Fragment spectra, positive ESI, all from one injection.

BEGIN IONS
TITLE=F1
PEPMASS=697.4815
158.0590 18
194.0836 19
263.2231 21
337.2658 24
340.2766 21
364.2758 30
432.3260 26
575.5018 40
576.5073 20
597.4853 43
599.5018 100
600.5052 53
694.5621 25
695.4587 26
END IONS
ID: Assigned ions: 599.5018 C39H67O4+, 597.4853 C39H65O4+. Likely formula C39H69O8P ([M+H]+, ion C39H70O8P+). Likely class: Glycerophospholipids. It comes off at 550 s.

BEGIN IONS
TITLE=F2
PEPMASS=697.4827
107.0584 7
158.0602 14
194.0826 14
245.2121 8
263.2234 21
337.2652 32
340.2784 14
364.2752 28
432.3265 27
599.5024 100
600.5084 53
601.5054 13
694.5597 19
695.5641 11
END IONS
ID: Fragments: 599.5024 C39H67O4+, 245.2121 C14H29O3+. Likely the lipid PA 36:4 (C39H69O8P, [M+H]+). It comes off at 561 s.

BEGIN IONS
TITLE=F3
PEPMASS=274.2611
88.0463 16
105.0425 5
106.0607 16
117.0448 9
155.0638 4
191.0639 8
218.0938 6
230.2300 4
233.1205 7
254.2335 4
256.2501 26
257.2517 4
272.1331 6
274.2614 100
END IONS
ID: Precursor loses H2O to 256.2501. It comes off at 528 s.

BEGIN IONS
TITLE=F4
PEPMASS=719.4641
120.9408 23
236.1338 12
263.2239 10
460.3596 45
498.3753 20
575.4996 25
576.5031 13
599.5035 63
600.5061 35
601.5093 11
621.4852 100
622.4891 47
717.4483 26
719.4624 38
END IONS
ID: Assigned ions: 621.4852 C39H66NaO4+, 599.5035 C37H68NaO4+. Tentatively the lipid PA 36:4 (C39H69O8P, [M+Na]+). It comes off at 549 s.

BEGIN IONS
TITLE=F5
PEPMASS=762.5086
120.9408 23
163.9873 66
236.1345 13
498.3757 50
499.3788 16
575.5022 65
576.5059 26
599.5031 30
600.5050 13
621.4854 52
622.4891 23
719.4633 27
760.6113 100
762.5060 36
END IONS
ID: Ion formula C41H74NNaO8P+; adduct and structure open. Likely class: Glycerophospholipids. This ion alone may not settle the call. It comes off at 557 s.

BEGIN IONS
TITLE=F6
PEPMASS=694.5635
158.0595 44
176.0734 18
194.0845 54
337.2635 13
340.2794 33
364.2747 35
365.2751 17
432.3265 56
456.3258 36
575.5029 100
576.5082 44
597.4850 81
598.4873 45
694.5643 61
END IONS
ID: Unassigned. It comes off at 541 s.

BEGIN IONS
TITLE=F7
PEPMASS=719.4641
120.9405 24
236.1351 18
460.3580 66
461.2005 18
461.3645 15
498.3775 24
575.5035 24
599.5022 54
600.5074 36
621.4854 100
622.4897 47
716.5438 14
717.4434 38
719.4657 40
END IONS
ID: Assigned ions: 621.4854 C39H66NaO4+, 599.5022 C37H68NaO4+, 461.3645 C29H49O4+. Tentatively the lipid PA 36:4 (C39H69O8P, [M+Na]+). It comes off at 548 s.

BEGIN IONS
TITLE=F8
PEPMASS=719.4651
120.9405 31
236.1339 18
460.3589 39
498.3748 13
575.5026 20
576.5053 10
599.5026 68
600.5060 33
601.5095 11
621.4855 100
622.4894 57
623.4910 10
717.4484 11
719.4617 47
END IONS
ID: Fragments: 621.4855 C39H66NaO4+, 599.5026 C37H68NaO4+. Tentatively the lipid PA 36:4 (C39H69O8P, [M+Na]+). It comes off at 552 s.

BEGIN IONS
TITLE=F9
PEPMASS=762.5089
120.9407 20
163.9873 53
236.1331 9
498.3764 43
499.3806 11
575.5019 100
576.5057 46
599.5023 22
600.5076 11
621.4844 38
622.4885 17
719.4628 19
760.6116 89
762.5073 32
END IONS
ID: Likely the lipid PE 36:4 (C41H74NO8P, [M+Na]+). This ion alone may not settle the call. It comes off at 559 s.

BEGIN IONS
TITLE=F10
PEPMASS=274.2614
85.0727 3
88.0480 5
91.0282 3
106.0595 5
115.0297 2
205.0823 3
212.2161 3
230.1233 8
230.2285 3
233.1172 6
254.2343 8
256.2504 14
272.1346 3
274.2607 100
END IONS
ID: Precursor loses H2O to 256.2504. It comes off at 532 s.

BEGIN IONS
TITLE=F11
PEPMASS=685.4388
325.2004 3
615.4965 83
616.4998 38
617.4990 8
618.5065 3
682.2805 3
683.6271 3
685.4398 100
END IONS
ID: Best ion formula, uncertain: C42H63NaO4P+. This ion alone may not settle the call. Some main peaks are unassigned, so the spectrum may be mixed. It comes off at 523 s.

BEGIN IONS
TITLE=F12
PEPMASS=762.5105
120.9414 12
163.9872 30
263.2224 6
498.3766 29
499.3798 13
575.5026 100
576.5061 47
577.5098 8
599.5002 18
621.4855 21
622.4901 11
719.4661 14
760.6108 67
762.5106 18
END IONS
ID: Likely the lipid PE 36:4 (C41H74NO8P, [M+Na]+). This ion alone may not settle the call. It comes off at 560 s.

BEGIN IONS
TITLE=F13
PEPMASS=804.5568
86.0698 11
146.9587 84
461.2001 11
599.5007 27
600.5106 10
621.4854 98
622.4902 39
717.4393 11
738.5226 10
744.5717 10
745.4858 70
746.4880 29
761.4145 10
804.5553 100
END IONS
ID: Best ion formula, uncertain: C44H80NNaO8P+. A better scan would help confirm this. It comes off at 542 s.

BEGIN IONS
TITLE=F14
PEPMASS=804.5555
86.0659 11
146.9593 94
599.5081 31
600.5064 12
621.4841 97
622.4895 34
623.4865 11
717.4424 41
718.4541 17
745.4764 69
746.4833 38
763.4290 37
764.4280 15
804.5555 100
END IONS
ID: Main product ions: 745.4764 C41H71NaO8P+, 600.5064 C33H72NNaO4P+. Tentatively the lipid PC 36:4 (C44H80NO8P, [M+Na]+). It comes off at 548 s.

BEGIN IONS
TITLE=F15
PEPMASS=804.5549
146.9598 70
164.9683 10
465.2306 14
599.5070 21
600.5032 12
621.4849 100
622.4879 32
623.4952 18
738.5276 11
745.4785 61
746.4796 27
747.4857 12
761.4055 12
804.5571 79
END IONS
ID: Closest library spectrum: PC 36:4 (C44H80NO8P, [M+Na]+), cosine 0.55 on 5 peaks; too weak to name it. Precursor loses C3H9N to 745.4785. It comes off at 541 s.

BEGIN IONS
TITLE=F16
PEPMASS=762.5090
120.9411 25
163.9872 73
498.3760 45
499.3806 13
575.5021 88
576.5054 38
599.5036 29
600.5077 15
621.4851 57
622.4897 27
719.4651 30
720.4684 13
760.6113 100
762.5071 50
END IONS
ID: Ion formula C41H74NNaO8P+; adduct and structure open. This ion alone may not settle the call. It comes off at 554 s.

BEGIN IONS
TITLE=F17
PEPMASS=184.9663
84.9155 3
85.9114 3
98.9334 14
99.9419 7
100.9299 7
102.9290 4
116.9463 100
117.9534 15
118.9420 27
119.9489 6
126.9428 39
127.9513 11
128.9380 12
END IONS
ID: Likely inorganic or metal-containing ion. It comes off at 562 s.

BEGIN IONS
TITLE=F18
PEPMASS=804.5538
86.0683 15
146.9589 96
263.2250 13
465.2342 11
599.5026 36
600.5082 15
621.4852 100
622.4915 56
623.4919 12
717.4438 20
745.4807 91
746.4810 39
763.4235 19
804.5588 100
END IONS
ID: Precursor loses C3H9N to 745.4807. It comes off at 546 s.

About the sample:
Organism or sample type: Cortinarius californicus
MS platform: impact HD
This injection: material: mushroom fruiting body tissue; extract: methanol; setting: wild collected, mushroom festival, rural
Title: Mount Pisgah Mushrooms 2019 Samples
Tags: Mushrooms, Mount Pisgah
MassIVE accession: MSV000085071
